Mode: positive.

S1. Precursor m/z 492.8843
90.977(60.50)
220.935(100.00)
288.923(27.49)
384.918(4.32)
Likely inorganic or metal-containing ion. Observed at 666 s.

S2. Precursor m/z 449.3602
51.960(2.18)
90.977(8.28)
161.193(2.54)
309.204(35.13) "C16H30NaO4+ loss of C10H20"
399.198(2.45)
449.361(100.00) "precursor"
Likely formula C26H50O4 ([M+Na]+, ion C26H50NaO4+). This scan alone may not settle the call. Observed at 666 s.
Ranked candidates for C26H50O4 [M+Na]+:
- 0.22 bis(8-methylnonyl) hexanedioate, CC(C)CCCCCCCOC(=O)CCCCC(=O)OCCCCCCCC(C)C
- 0.12 bis(2-propylheptyl) hexanedioate, CCCCCC(CCC)COC(=O)CCCCC(=O)OCC(CCC)CCCCC
- 0.04 bis(2-ethyloctyl) hexanedioate, CCCCCCC(CC)COC(=O)CCCCC(=O)OCC(CC)CCCCCC
- 0.04 bis(5-methyl-2-propan-2-ylhexyl) hexanedioate, CC(C)CCC(COC(=O)CCCCC(=O)OCC(CCC(C)C)C(C)C)C(C)C
- 0.58 not listed

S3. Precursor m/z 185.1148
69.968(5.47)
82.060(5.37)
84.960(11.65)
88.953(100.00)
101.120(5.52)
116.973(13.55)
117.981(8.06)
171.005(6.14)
Likely inorganic or metal-containing ion. Observed at 667 s.

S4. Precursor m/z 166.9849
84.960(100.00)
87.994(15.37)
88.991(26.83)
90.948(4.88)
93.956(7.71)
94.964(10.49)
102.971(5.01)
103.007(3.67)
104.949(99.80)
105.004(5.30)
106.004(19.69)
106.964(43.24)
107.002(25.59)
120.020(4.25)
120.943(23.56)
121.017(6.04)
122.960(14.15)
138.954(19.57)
Likely inorganic or metal-containing ion. Observed at 668 s.

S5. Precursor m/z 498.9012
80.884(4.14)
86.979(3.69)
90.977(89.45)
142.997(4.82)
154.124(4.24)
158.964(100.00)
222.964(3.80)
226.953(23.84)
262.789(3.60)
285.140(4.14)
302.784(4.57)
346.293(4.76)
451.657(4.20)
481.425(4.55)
Probably not a sample metabolite as such: salt cluster ion, C7H3O10F6Na6+. Observed at 668 s.

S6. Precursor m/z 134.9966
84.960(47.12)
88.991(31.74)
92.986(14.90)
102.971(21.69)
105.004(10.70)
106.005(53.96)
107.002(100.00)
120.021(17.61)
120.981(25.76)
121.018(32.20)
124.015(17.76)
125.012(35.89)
Probably not a sample metabolite as such: calcium adduct ion, CaC2H7O4+. Observed at 669 s.

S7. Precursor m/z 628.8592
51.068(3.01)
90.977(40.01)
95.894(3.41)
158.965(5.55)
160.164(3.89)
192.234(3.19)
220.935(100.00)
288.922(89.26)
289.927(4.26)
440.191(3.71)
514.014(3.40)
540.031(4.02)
Likely inorganic or metal-containing ion. Observed at 670 s.

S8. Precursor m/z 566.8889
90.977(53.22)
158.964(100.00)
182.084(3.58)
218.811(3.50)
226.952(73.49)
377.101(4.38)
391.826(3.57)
Likely inorganic or metal-containing ion. Observed at 670 s.

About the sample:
Mass spectrometer: Thermo Fusion
Material: metabolite standards
Run type: standard
Project: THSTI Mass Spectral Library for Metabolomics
Tags: metabolomics, standards
